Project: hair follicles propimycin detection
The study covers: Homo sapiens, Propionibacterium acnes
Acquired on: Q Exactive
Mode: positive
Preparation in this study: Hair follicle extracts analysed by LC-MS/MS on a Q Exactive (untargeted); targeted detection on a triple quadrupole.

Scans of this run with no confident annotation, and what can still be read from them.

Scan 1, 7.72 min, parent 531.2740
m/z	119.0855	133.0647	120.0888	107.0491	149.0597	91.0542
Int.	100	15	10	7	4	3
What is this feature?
By mass alone: 119.0855 C9H11+. Formula candidates: C25H43N2O8S+ 0.27.

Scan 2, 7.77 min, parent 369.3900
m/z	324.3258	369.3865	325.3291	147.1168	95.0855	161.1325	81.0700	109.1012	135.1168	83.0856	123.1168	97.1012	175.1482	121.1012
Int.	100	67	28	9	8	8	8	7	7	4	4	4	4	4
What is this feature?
By mass alone: 161.1325 C12H17+, 147.1168 C11H15+, 109.1012 C8H13+, 95.0855 C7H11+, 81.0700 C6H9+.

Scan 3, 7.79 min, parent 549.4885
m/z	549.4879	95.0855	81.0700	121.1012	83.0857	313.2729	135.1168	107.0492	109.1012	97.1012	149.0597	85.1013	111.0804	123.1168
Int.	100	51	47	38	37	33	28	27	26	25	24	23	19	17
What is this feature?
Ion C35H65O4+, likely [M+H-H2O]+ of C35H66O5; structure open. Class: Glycerolipids. (p = 0.89).
Peak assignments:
81.0700 C6H9+
83.0857 C6H11+
85.1013 C6H13+
95.0855 C7H11+
97.1012 C7H13+
107.0492 C7H7O+
109.1012 C8H13+
111.0804 C7H11O+
149.0597 C9H9O2+
313.2729 C19H37O3+
549.4879 C35H65O4+ (precursor)

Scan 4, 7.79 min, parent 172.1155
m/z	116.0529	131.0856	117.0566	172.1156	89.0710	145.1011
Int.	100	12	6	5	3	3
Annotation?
Ion C9H18NS+, likely [M+H]+ of C9H17NS; structure open. (p = 0.87).
Peak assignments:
116.0529 C5H10NS+ (loss of C4H8)
172.1156 C9H18NS+ (precursor)

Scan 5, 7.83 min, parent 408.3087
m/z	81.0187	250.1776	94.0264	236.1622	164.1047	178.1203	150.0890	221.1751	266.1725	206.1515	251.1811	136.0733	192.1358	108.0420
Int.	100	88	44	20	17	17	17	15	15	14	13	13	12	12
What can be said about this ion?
No annotation.

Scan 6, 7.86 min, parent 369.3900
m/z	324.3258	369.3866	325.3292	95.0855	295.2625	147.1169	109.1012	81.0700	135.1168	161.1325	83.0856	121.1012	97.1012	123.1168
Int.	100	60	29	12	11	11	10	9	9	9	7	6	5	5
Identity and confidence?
By mass alone: 161.1325 C12H17+, 147.1169 C11H15+, 109.1012 C8H13+, 97.1012 C7H13+, 95.0855 C7H11+, 83.0856 C6H11+, 81.0700 C6H9+.

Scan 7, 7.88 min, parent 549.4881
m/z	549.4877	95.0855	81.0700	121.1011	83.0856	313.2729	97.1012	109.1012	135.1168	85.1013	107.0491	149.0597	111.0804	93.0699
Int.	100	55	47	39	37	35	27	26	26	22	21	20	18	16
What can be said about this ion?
Ion C35H65O4+, likely [M+H-H2O]+ of C35H66O5; structure open. Class: Glycerolipids. (p = 0.89).
Peak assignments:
81.0700 C6H9+
83.0856 C6H11+
85.1013 C6H13+
93.0699 C7H9+
95.0855 C7H11+
97.1012 C7H13+
107.0491 C7H7O+
109.1012 C8H13+
111.0804 C7H11O+
149.0597 C9H9O2+
313.2729 C19H37O3+
549.4877 C35H65O4+ (precursor)

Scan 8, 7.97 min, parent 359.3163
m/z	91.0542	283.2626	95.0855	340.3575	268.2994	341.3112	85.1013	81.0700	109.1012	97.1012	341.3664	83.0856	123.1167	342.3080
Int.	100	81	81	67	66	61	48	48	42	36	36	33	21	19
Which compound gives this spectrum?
A weak lead: MG 18:0, C21H42O4, [M+H]+. (p = 0.56).
Peak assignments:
81.0700 C6H9+
83.0856 C6H11+
85.1013 C6H13+
91.0542 C7H7+
95.0855 C7H11+
97.1012 C7H13+
109.1012 C8H13+
283.2626 C18H35O2+ (loss of C3H8O2)

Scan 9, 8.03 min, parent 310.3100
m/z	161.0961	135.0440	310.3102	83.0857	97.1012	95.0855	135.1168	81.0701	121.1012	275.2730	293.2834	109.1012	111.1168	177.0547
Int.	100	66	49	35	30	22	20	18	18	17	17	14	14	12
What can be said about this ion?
Tentative composition C20H40NO+. (p = 0.81).
Peak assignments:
81.0701 C6H9+
83.0857 C6H11+
95.0855 C7H11+
97.1012 C7H13+
109.1012 C8H13+
111.1168 C8H15+
275.2730 C20H35+ (loss of H2O + NH3)
293.2834 C20H37O+ (loss of NH3)
310.3102 C20H40NO+ (precursor)

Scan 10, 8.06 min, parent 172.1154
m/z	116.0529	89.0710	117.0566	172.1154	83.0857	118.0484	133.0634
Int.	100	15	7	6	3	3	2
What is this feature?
Ion C9H18NS+, likely [M+H]+ of C9H17NS; structure open. (p = 0.86).
Peak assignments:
116.0529 C5H10NS+ (loss of C4H8)
172.1154 C9H18NS+ (precursor)

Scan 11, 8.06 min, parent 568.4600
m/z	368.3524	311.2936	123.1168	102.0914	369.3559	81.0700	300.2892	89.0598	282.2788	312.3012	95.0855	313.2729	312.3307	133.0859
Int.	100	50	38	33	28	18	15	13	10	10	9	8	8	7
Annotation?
By mass alone: 95.0855 C7H11+, 89.0598 C4H9O2+, 81.0700 C6H9+. Formula candidates: C33H62NO6+ 0.33.

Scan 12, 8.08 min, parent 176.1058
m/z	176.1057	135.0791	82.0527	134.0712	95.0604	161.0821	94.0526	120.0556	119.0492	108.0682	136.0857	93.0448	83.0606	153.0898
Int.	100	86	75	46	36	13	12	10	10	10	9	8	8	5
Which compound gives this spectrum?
By mass alone: 134.0712 C7H8N3+, 120.0556 C6H6N3+.

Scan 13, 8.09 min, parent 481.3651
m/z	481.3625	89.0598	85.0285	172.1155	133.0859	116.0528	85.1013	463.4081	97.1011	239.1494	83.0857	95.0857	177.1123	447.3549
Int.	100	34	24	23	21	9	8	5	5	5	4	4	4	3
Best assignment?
Tentative composition C30H50NaO3+. This ion alone may not settle the call. (p = 0.64).
Peak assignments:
83.0857 C6H11+
85.0285 C4H5O2+
85.1013 C6H13+
95.0857 C7H11+
97.1011 C7H13+
481.3625 C30H50NaO3+ (precursor)

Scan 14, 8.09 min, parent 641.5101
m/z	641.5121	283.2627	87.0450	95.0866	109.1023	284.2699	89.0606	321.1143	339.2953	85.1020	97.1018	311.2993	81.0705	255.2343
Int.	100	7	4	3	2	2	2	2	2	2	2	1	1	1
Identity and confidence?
By mass alone: 97.1018 C7H13+, 89.0606 C4H9O2+, 87.0450 C4H7O2+, 85.1020 C6H13+, 81.0705 C6H9+. Possible markers: 89.0606 (polyethylene glycol unit).

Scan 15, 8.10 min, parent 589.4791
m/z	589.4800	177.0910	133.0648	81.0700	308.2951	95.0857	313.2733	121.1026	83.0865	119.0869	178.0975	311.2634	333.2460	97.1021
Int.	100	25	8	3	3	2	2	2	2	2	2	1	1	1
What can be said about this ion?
Ion C35H66NaO5+, likely [M+Na]+ of C35H66O5; structure open. Class: Glycerolipids. This scan alone may not settle the call. (p = 0.88).
Peak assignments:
81.0700 C6H9+
83.0865 C6H11+
95.0857 C7H11+
97.1021 C7H13+
133.0648 C9H9O+
177.0910 C11H13O2+
313.2733 C19H37O3+
589.4800 C35H66NaO5+ (precursor)

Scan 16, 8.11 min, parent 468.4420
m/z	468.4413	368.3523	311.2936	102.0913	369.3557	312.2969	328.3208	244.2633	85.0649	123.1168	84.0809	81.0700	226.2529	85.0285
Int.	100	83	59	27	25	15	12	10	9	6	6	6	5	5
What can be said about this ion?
[M+H]+ of C29H57NO3; a weak lead is CCCCCCCCCCCCCCCCCC(=O)OCCN1C(C)(C)CC(O)CC1(C)C or something close to it. Class: Fatty Acyls. (p = 0.61).
Peak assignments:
81.0700 C6H9+
84.0809 C5H10N+
85.0285 C4H5O2+
85.0649 C5H9O+
102.0913 C5H12NO+
226.2529 C15H32N+
244.2633 C15H34NO+
311.2936 C20H39O2+
328.3208 C20H42NO2+
368.3523 C23H46NO2+
468.4413 C29H58NO3+ (precursor)
Possible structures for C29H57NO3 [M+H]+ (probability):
CCCCCCCCCCCCCCCCCC(=O)OCCN1C(C)(C)CC(O)CC1(C)C (61%)
other (39%)

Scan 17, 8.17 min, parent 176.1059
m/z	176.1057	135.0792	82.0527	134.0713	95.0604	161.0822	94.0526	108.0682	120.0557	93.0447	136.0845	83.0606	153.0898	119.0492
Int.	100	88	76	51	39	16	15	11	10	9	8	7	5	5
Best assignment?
Tentative composition C11H14NO+. This spectrum alone may not be enough to confirm it.

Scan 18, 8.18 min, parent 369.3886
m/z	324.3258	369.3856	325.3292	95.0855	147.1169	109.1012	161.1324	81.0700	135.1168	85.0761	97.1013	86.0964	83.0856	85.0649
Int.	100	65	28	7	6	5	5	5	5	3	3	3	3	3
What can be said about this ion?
By mass alone: 147.1169 C11H15+, 109.1012 C8H13+, 95.0855 C7H11+.

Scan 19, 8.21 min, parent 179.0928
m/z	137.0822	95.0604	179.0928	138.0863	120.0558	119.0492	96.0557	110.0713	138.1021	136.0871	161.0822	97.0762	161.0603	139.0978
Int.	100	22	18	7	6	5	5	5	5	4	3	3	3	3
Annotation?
Ion C8H11N4O+, likely [M+H]+ of C8H10N4O; structure open. (p = 0.83).
Peak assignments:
95.0604 C5H7N2+ (loss of C3H4N2O)
96.0557 C4H6N3+ (loss of C4H5NO)
110.0713 C5H8N3+ (loss of C3H3NO)
120.0558 C6H6N3+ (loss of C2H5NO)
137.0822 C6H9N4+ (loss of C2H2O)
179.0928 C8H11N4O+ (precursor)

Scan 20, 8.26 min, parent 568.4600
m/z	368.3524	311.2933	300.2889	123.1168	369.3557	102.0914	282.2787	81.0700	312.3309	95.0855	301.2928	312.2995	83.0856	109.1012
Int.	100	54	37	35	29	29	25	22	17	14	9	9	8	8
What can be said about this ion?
By mass alone: 109.1012 C8H13+, 95.0855 C7H11+, 83.0856 C6H11+, 81.0700 C6H9+. Formula candidates: C33H62NO6+ 0.13.

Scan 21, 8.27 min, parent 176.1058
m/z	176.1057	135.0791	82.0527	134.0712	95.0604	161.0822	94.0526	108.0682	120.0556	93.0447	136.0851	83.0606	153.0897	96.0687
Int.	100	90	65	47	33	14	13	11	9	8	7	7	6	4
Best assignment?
By mass alone: 134.0712 C7H8N3+, 120.0556 C6H6N3+.

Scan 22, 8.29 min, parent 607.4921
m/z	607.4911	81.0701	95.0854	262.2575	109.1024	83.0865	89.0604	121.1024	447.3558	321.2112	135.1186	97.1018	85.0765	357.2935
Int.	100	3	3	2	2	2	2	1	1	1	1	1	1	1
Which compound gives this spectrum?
Tentative composition C37H67O6+.

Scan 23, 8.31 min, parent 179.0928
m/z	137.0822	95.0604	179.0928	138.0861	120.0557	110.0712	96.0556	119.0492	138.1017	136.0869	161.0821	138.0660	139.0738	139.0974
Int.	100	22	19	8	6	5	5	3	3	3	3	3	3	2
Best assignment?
Ion C8H11N4O+, likely [M+H]+ of C8H10N4O; structure open. (p = 0.82).
Peak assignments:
95.0604 C5H7N2+ (loss of C3H4N2O)
96.0556 C4H6N3+ (loss of C4H5NO)
110.0712 C5H8N3+ (loss of C3H3NO)
120.0557 C6H6N3+ (loss of C2H5NO)
137.0822 C6H9N4+ (loss of C2H2O)
179.0928 C8H11N4O+ (precursor)

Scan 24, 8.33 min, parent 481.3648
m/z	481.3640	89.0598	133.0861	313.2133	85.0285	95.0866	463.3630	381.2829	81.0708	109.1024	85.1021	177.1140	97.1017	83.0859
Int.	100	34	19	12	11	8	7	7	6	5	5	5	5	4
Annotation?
Ion C30H50NaO3+, likely [M+Na]+ of C30H50O3; structure open. This ion alone may not settle the call. (p = 0.85).
Peak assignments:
81.0708 C6H9+
83.0859 C6H11+
85.0285 C4H5O2+
85.1021 C6H13+
97.1017 C7H13+
313.2133 C19H30NaO2+
481.3640 C30H50NaO3+ (precursor)

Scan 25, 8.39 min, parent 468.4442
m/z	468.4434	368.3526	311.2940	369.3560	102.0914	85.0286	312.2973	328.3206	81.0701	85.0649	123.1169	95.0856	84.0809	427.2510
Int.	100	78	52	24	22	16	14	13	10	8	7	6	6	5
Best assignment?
[M+H]+ of C29H57NO3; a weak lead is CCCCCCCCCCCCCCCCCC(=O)OCCN1C(C)(C)CC(O)CC1(C)C or something close to it. Class: Fatty Acyls. (p = 0.59).
Peak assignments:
81.0701 C6H9+
84.0809 C5H10N+
85.0286 C4H5O2+
85.0649 C5H9O+
95.0856 C7H11+
102.0914 C5H12NO+
311.2940 C20H39O2+
328.3206 C20H42NO2+
368.3526 C23H46NO2+
468.4434 C29H58NO3+ (precursor)
Possible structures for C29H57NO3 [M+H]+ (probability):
CCCCCCCCCCCCCCCCCC(=O)OCCN1C(C)(C)CC(O)CC1(C)C (59%)
other (41%)

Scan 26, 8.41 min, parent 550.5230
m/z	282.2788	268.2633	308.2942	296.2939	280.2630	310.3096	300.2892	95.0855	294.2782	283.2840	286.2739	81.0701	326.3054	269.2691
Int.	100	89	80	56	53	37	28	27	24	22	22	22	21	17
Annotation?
By mass alone: 95.0855 C7H11+, 81.0701 C6H9+.

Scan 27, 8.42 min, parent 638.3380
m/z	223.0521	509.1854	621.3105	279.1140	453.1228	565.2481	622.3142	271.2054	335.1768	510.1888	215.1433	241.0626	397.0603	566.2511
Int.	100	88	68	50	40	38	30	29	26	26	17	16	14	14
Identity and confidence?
Tentatively CC(C)(C)c1ccc(OP2OCC3(CO2)COP(=O)(Oc2ccc(C(C)(C)C)cc2C(C)(C)C)OC3)c(C(C)(C)C)c1 (C33H50O7P2, [M+NH4]+). (p = 0.55).
Peak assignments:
215.1433 C15H19O+
223.0521 C11H12O3P+
241.0626 C11H14O4P+
271.2054 C19H27O+
279.1140 C15H20O3P+
335.1768 C19H28O3P+
397.0603 C17H19O7P2+
453.1228 C21H27O7P2+
509.1854 C25H35O7P2+
565.2481 C29H43O7P2+ (loss of C4H11N)
621.3105 C33H51O7P2+ (loss of NH3)
Possible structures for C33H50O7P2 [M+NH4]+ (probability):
CC(C)(C)c1ccc(OP2OCC3(CO2)COP(=O)(Oc2ccc(C(C)(C)C)cc2C(C)(C)C)OC3)c(C(C)(C)C)c1 (55%)
other (45%)

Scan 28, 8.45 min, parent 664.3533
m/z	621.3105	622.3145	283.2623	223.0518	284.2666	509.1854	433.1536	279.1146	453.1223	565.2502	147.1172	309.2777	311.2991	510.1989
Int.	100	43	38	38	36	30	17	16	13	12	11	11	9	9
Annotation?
By mass alone: 147.1172 C11H15+.

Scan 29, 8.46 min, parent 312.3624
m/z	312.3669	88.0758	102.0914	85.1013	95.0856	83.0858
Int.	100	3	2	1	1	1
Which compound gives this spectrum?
By mass alone: 95.0856 C7H11+, 88.0758 C4H10NO+, 85.1013 C6H13+, 83.0858 C6H11+.
